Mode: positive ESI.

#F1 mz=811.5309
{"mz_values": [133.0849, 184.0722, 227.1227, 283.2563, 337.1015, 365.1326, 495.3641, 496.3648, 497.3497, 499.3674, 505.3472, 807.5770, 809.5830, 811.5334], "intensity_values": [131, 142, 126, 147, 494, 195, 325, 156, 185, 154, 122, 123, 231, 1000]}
Ion formula probably C46H76NaO10+. Observed at 548 s.

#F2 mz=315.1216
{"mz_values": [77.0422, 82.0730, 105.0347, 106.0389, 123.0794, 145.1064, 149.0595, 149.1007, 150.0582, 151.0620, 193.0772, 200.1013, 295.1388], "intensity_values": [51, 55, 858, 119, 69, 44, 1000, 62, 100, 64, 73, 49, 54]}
Ion formula probably C18H19O5+. This scan alone may not settle the call. Observed at 549 s.

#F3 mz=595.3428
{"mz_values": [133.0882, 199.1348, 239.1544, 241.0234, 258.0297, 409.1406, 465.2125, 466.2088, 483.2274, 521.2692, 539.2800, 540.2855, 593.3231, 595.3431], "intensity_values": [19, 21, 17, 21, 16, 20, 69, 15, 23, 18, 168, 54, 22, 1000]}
Neutral losses: C4H8 to 539.2800. No formula scored well. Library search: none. Observed at 550 s.

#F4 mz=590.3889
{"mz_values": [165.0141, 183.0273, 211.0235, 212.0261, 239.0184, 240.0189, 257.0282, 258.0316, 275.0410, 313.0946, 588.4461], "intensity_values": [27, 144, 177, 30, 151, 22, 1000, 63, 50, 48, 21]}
Ion formula probably C30H56NO10+. Observed at 550 s.
Annotated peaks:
- m/z 183.0273 C8H7O5+
- m/z 211.0235 C9H7O6+
- m/z 239.0184 C10H7O7+
- m/z 257.0282 C10H9O8+

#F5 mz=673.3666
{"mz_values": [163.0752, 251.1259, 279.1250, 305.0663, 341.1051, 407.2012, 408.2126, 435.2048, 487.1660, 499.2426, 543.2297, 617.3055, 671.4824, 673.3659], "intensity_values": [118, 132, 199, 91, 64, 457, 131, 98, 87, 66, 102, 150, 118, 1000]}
Neutral losses: C4H8 to 617.3055. No formula scored well. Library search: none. Observed at 553 s.

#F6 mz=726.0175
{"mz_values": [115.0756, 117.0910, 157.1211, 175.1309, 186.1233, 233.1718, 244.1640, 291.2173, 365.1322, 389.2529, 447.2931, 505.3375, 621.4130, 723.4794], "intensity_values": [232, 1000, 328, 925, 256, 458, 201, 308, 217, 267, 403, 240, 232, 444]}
Low-mass fragments fit 117.0910 C6H13O2+, 115.0756 C6H11O2+. No formula scored well. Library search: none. Observed at 554 s.

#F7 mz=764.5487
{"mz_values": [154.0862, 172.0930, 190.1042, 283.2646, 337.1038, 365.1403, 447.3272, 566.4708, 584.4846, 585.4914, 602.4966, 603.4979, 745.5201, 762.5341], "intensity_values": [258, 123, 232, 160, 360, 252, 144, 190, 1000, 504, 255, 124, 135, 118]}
Neutral losses: C6H10O5 to 602.4966, C6H12O6 to 584.4846. Low-mass fragments fit 154.0862 C8H12NO2+. No formula scored well. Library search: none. Observed at 562 s.

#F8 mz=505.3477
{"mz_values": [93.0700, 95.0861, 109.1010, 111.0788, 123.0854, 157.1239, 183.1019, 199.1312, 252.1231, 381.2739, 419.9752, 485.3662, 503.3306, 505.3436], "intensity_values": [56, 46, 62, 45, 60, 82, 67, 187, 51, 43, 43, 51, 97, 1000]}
Low-mass fragments fit 109.1010 C8H13+, 95.0861 C7H11+, 93.0700 C7H9+. No formula scored well. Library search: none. Observed at 564 s.

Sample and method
Organism or sample type: Homo sapiens
MS platform: maXis
Study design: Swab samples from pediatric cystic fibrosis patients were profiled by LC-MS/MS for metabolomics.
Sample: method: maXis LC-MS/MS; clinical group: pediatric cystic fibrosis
Project: Pediatric CF samples
Accession: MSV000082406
